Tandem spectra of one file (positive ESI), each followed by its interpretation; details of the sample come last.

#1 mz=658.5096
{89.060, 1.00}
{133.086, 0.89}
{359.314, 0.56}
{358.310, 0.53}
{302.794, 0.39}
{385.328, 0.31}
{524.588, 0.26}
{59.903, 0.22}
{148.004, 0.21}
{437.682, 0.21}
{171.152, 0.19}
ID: Tentative composition C33H72NO11+. The spectrum may be mixed. Retention 23.2 min. Energy setting: 30.

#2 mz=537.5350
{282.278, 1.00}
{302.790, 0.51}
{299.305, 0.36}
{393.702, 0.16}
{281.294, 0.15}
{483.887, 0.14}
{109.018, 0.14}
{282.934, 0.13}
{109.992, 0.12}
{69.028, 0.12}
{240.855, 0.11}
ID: Tentative composition C34H69N2O2+. Retention 23.2 min. Energy setting: 30.

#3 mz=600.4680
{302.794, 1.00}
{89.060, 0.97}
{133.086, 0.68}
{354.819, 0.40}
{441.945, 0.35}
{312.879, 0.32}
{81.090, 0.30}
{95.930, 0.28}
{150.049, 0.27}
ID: Tentative composition C30H66NO10+. Much of the strong signal is not assigned to this ion. Retention 23.2 min. Energy setting: 30.

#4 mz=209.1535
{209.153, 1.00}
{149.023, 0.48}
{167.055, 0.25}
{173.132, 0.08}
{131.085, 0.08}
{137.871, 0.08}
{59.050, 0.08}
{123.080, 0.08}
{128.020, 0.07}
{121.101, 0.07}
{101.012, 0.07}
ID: Losses from the precursor: 2 H2O to 173.132. Retention 23.2 min. Energy setting: 30.

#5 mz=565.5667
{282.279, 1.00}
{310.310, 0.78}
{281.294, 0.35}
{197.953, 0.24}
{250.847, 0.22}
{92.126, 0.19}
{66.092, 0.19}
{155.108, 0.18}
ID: Ion formula C36H73N2O2+; adduct and structure open. This scan alone may not settle the call. Retention 23.2 min. Energy setting: 30.

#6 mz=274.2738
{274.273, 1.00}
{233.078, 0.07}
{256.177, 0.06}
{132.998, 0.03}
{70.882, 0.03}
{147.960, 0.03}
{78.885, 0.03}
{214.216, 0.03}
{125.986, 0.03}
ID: Tentative composition C16H36NO2+. Retention 23.3 min. Energy setting: 30.

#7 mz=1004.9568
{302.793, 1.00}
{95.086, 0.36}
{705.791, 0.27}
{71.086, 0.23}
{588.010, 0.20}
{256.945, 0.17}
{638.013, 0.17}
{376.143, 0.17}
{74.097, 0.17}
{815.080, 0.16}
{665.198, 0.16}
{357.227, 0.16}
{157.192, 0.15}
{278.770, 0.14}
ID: Tentative composition C64H126NO6+. This scan alone may not settle the call. Much of the strong signal is not assigned to this ion. Retention 23.3 min. Energy setting: 30.

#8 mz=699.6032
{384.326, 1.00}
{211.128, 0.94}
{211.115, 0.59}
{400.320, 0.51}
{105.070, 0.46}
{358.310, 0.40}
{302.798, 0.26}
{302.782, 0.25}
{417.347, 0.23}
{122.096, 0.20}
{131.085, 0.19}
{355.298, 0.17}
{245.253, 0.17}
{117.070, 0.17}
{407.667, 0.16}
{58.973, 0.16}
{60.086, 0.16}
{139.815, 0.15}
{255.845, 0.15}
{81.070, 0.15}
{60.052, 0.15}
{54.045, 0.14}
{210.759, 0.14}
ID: Unassigned. Retention 23.3 min. Energy setting: 30.

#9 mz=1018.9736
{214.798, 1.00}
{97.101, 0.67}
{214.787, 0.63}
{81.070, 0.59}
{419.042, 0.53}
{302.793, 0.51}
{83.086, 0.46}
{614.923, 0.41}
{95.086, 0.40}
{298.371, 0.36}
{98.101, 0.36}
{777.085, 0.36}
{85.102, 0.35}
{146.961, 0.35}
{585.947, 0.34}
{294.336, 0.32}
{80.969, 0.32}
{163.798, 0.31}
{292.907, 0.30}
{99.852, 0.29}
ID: Ion formula C65H128NO6+; adduct and structure open. This scan alone may not settle the call. Much of the strong signal is not assigned to this ion. Retention 23.3 min. Energy setting: 30.

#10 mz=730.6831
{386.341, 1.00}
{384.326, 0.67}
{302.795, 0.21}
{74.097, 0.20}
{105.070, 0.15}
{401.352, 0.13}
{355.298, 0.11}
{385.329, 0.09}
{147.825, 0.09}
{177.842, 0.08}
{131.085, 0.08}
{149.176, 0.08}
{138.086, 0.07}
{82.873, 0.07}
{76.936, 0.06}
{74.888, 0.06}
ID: No confident match or formula. Retention 23.3 min. Energy setting: 30.

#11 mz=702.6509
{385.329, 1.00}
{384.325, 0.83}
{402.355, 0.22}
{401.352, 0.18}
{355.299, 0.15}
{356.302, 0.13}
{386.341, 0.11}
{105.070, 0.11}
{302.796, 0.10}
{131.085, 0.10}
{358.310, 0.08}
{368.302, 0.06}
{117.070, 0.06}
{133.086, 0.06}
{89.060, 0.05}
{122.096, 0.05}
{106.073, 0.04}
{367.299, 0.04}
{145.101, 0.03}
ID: Unknown. The spectrum may be mixed. Retention 23.3 min. Energy setting: 30.

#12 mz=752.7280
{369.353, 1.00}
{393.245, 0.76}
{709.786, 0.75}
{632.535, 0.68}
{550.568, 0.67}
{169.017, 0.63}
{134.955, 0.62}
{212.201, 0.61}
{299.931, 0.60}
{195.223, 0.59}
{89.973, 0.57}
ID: Ion formula C51H94NO2+; adduct and structure open. This scan alone may not settle the call. Much of the strong signal is not assigned to this ion. Retention 23.3 min. Energy setting: 30.

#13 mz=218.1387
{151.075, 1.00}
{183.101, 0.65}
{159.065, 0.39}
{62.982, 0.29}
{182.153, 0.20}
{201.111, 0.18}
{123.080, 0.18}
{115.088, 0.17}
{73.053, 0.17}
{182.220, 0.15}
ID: Losses from the precursor: H2O + NH3 to 183.101. The spectrum may be mixed. Retention 23.3 min. Energy setting: 30.

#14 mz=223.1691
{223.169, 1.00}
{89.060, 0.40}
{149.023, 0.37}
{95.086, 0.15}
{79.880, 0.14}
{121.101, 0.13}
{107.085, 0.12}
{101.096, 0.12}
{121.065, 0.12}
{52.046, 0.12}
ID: Tentative composition C14H23O2+. Confidence 0.79. The spectrum may be mixed. Retention 23.3 min. Energy setting: 30.
Chance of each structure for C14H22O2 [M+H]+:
  COC(=O)C1CCC2(C1)C(C)=CCCC2C: 8%
  COC(=O)C1CCC2C(=CCCC2(C)C)C1: 4%
  other: 88%
Peak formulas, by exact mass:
  m/z 95.086 C7H11+
  m/z 101.096 C6H13O+
  m/z 107.085 C8H11+
  m/z 121.065 C8H9O+
  m/z 121.101 C9H13+
  m/z 223.169 C14H23O2+ precursor

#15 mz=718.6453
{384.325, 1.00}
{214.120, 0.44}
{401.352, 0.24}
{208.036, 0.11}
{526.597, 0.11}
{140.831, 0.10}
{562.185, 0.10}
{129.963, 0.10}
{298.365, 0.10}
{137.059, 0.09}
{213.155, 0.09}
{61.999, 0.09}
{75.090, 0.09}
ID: Formula candidates: C44H84N3O4+ (47% of fragment height). Retention 23.3 min. Energy setting: 30.

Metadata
MS platform: Thermo Q Exactive HF-X Orbitrap
Study design: Hep3B liver cells expressing wild type or I148M mutant PNPLA3 were grown with or without oleic acid to study effects on the cellular lipidome. The design crosses genotype with oleic acid supplementation, with three biological replicates and technical injections each.
Sample metadata: run type: pooled QC; method: data-dependent MS2, positive mode; chromatography: Reversed phase; Thermo Accucore C30 (150 x 2.1mm,2.6um); material: Hep3B Cells
Dataset: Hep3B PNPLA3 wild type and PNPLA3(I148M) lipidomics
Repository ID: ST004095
